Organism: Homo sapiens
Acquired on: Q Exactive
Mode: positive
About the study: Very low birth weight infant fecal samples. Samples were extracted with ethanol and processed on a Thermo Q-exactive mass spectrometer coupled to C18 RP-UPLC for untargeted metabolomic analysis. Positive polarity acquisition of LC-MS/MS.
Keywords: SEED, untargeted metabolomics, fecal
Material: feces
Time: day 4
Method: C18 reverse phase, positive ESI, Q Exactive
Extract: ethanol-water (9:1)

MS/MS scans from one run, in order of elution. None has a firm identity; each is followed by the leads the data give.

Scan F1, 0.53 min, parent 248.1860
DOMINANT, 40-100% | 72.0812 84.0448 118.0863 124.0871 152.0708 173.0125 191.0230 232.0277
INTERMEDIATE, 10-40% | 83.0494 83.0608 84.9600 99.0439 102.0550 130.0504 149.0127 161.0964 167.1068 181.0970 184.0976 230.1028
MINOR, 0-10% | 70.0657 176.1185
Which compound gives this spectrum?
Ion formula probably C12H26NO4+.

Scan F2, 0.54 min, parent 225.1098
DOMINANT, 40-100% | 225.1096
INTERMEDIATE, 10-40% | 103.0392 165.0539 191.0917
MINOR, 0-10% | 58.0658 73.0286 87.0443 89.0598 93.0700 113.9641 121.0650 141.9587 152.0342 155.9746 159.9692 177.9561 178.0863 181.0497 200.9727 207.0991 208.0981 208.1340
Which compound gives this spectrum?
Likely formula C10H18O4 ([M+Na]+, ion C10H18NaO4+).

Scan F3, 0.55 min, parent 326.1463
DOMINANT, 40-100% | 194.1039 [C8H12N5O+]
INTERMEDIATE, 10-40% | 89.0599 [C4H9O2+]
MINOR, 0-10% | 133.0860 [C6H13O3+] 195.1075
Identity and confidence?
Likely formula C13H19N5O5 ([M+H]+, ion C13H20N5O5+).
Ranked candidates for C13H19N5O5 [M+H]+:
- 0.11 OCCCNc1ncnc2c1ncn2C1OC(CO)C(O)C1O
- 0.11 CC(CO)Nc1ncnc2c1ncn2C1OC(CO)C(O)C1O
- 0.04 CC(O)CNc1ncnc2c1ncn2C1OC(CO)C(O)C1O
- 0.74 not listed

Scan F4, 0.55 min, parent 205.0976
DOMINANT, 40-100% | 205.0975 [C11H13N2O2+ (precursor)]
INTERMEDIATE, 10-40% | 177.1026 [C10H13N2O+ (CO lost)] 190.0737 [C10H10N2O2+•]
MINOR, 0-10% | 58.0657 [C3H8N+] 76.0760 81.0703 [C6H9+] 85.0287 [C4H5O2+] 102.0553 [C4H8NO2+] 113.0598 [C6H9O2+ (C5H4N2 lost)] 125.0600 [C7H9O2+ (C4H4N2 lost)] 126.0551 [C6H8NO2+ (C5H5N lost)] 128.1071 138.0550 [C7H8NO2+ (C4H5N lost)] 142.1229 153.0546 158.1173 159.0919 [C10H11N2+ (CH2O2 lost)] 163.9409 171.0655 174.1126 188.1283 189.0755
Annotation?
Likely formula C11H12N2O2 ([M+H]+, ion C11H13N2O2+).
Ranked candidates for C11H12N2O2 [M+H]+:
- 0.11 Thozalinone, CN(C)C1=NC(=O)C(c2ccccc2)O1
- 0.07 3-(dimethylaminomethylidene)-5-hydroxy-1H-indol-2-one, CN(C)C=C1C(O)=Nc2ccc(O)cc21
- 0.82 not listed

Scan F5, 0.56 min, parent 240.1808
DOMINANT, 40-100% | 89.0599 [C4H9O2+] 195.1230 [C8H19O5+ (C2H7N lost)]
INTERMEDIATE, 10-40% | 133.0861 196.1264
MINOR, 0-10% | 105.0336 107.0705 [C4H11O3+ from *OCCOCCO] 151.0969 [C6H15O4+ from *OCCOCCOCCO] 177.1126 [C8H17O4+ (C2H9NO lost)]
Annotation?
[M+NH4]+ of C10H22O5, probably 3,6,9,12-Tetraoxatetradecan-1-ol, CCOCCOCCOCCOCCO. Class: Organooxygen compounds.
Ranked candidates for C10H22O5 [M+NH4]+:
- 0.73 3,6,9,12-Tetraoxatetradecan-1-ol, CCOCCOCCOCCOCCO
- 0.27 not listed

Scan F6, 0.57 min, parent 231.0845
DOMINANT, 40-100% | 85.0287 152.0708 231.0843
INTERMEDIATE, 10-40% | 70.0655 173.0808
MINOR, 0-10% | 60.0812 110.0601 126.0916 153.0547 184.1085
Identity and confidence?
Small ions: 126.0916 C7H12NO+, 70.0655 C4H8N+, 60.0812 C3H10N+.

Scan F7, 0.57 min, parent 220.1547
DOMINANT, 40-100% | 74.0604 [C3H8NO+] 90.0552 [C3H8NO2+] 176.1185
INTERMEDIATE, 10-40% | 60.0449 [C2H6NO+] 85.0652 [C5H9O+] 86.0967 [C5H12N+] 87.0443 [C4H7O2+] 94.0653 [C6H8N+] 95.0606 116.0346 [C4H6NO3+] 120.0577 [C8H8O+•] 124.0758 [C7H10NO+ (C3H12O3 lost)] 132.1022 [C6H14NO2+ (C4H8O2 lost)] 141.0549 173.1285 184.0968 185.0811 188.0946 202.1073
MINOR, 0-10% | 82.0654 [C5H8N+] 90.9767 167.0703
Identity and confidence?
Likely formula C10H21NO4 ([M+H]+, ion C10H22NO4+).

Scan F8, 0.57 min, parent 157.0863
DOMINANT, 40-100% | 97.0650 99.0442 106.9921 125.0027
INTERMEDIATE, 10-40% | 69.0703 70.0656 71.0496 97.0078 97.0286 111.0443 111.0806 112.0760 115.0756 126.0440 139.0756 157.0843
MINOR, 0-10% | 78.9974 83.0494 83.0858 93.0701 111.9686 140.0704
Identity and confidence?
Precursor loses H2O to 139.0756, CH2O2 to 111.0806, C2H6O to 111.0443, C2H4O2 to 97.0650. Small ions: 112.0760 C6H10NO+, 93.0701 C7H9+, 83.0858 C6H11+, 83.0494 C5H7O+, 71.0496 C4H7O+, 69.0703 C5H9+.

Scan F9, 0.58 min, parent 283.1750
DOMINANT, 40-100% | 89.0599 [C4H9O2+] 133.0861 [C6H13O3+] 138.0222
INTERMEDIATE, 10-40% | 73.0288 [C3H5O2+] 116.0707 151.0618 239.1489 [C10H23O6+ (C2H4O lost)]
MINOR, 0-10% | 70.0656 87.0443 [C4H7O2+] 97.0649 [C6H9O+] 120.0117 124.0757 177.1123 [C8H17O4+] 283.1740 [C12H27O7+ (precursor)]
Annotation?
Ion formula C12H27O7+; adduct and structure open.

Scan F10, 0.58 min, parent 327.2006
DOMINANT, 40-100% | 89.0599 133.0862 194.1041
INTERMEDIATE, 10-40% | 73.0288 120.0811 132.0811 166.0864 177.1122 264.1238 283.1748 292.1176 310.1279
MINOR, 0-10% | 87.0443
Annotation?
Small ions: 120.0811 C8H10N+, 89.0599 C4H9O2+, 87.0443 C4H7O2+, 73.0288 C3H5O2+.

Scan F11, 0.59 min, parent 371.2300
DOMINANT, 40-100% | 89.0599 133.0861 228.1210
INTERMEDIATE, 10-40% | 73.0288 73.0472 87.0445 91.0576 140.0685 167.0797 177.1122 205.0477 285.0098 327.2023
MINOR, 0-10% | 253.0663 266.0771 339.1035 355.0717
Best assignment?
Ion formula C16H35O9+; adduct and structure open.

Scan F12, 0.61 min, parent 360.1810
DOMINANT, 40-100% | 163.0757 [C10H11O2+]
INTERMEDIATE, 10-40% | 105.0336 [C7H5O+] 149.0602 [C9H9O2+] 164.0787 301.1377
MINOR, 0-10% | 86.0967 258.1320
Annotation?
Tentatively Di(propylene glycol) dibenzoate, CC(COCC(C)OC(=O)c1ccccc1)OC(=O)c1ccccc1 (C20H22O5, [M+NH4]+).
Ranked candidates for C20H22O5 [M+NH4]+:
- 0.60 Di(propylene glycol) dibenzoate, CC(COCC(C)OC(=O)c1ccccc1)OC(=O)c1ccccc1
- 0.14 2-(2-benzoyloxypropoxy)propyl benzoate, CC(COC(=O)c1ccccc1)OCC(C)OC(=O)c1ccccc1
- 0.06 2-(1-benzoyloxypropan-2-yloxy)propyl benzoate, CC(COC(=O)c1ccccc1)OC(C)COC(=O)c1ccccc1
- 0.04 3-(3-benzoyloxypropoxy)propyl benzoate, O=C(OCCCOCCCOC(=O)c1ccccc1)c1ccccc1
- 0.16 not listed

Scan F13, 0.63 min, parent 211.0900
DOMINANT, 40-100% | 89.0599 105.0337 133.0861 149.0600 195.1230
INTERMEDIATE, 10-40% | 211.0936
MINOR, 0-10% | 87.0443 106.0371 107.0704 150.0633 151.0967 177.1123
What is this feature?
Unknown.

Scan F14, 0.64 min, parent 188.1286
DOMINANT, 40-100% | 86.0967 [C5H12N+] 123.0805 [C8H11O+ (CH7NO2 lost)] 132.1023 [C6H14NO2+ (C3H4O lost)] 143.1180 188.1286 [C9H18NO3+ (precursor)]
INTERMEDIATE, 10-40% | 55.9350 81.0701 [C6H9+] 88.0218 90.9478 95.0494 [C6H7O+ (C3H11NO2 lost)] 97.1015 [C7H13+ (C2H5NO3 lost)] 105.9349 109.0648 [C7H9O+ (C2H9NO2 lost)] 113.9637 123.9456 125.0598 [C7H9O2+ (C2H9NO lost)] 125.0961 [C8H13O+ (CH5NO2 lost)] 127.0394 128.9511 163.9406 164.9850 181.9513
Annotation?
Likely formula C9H17NO3 ([M+H]+, ion C9H18NO3+).
Ranked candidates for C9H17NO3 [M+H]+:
- 0.15 4-methyl-2-(propanoylamino)pentanoic acid, CCC(=O)NC(CC(C)C)C(=O)O
- 0.85 not listed

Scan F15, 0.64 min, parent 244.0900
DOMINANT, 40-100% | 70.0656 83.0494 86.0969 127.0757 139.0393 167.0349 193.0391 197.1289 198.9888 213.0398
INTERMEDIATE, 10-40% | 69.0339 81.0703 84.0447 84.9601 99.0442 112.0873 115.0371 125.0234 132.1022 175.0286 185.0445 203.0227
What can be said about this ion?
Small ions: 84.0447 C4H6NO+.

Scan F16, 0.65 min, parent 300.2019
DOMINANT, 40-100% | 87.0443 [C4H7O2+] 89.0599 [C4H9O2+ from *CCOCCO] 133.0859 [C6H13O3+ from *CCOCCOCCO]
INTERMEDIATE, 10-40% | 131.0705 [C6H11O3+] 177.1128 213.1238 219.1230 [C10H19O5+ (C2H11NO2 lost)] 283.1751 [C12H27O7+ (NH3 lost)]
MINOR, 0-10% | 81.0702 [C6H9+] 93.0700 [C7H9+] 95.0855 [C7H11+] 221.0603 237.1323
Annotation?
[M+NH4]+ of C12H26O7, probably Hexaethylene glycol, OCCOCCOCCOCCOCCOCCO. Class: Organooxygen compounds.
Ranked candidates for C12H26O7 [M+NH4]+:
- 0.89 Hexaethylene glycol, OCCOCCOCCOCCOCCOCCO
- 0.11 not listed

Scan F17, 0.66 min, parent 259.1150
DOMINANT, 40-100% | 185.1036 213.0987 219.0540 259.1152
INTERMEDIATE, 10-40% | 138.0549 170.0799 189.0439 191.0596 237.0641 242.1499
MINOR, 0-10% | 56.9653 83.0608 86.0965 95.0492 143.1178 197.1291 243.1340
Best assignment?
Ion formula probably C10H20NaO6+. This ion alone may not settle the call.

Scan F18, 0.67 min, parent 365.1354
DOMINANT, 40-100% | 167.0702 [C9H11O3+] 365.1366 [C20H22NaO5+ (precursor)]
MINOR, 0-10% | 90.9766 126.8423 130.0863 137.0145 157.0820 175.9503
Best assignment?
Ion formula probably C20H22NaO5+. This ion alone may not settle the call.

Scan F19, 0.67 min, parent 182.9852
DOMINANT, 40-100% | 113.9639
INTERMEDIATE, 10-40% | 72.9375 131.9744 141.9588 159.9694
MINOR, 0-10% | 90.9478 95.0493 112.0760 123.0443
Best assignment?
Likely iron adduct ion: FeC5H7N2O2+.

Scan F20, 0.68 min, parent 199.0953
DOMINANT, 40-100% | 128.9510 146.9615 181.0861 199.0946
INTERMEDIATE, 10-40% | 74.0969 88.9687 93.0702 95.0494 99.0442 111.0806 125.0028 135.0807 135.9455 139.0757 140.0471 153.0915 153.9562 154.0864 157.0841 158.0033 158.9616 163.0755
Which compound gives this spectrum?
Precursor loses C2H2O to 157.0841. Small ions: 95.0494 C6H7O+, 93.0702 C7H9+.

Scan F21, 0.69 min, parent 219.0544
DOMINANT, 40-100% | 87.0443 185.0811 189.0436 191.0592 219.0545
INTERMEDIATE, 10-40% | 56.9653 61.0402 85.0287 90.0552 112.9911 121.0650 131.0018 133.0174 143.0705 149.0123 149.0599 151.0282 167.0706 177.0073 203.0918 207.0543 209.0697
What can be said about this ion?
Likely calcium adduct ion: CaC7H15O5+. A better scan would help confirm this.

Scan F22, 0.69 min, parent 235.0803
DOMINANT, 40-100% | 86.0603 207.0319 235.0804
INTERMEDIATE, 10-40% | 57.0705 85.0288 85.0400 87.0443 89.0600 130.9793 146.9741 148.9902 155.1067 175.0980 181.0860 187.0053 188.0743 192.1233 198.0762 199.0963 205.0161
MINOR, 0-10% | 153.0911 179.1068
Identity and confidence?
Small ions: 89.0600 C4H9O2+, 87.0443 C4H7O2+, 86.0603 C4H8NO+, 85.0400 C3H5N2O+, 85.0288 C4H5O2+, 57.0705 C4H9+.
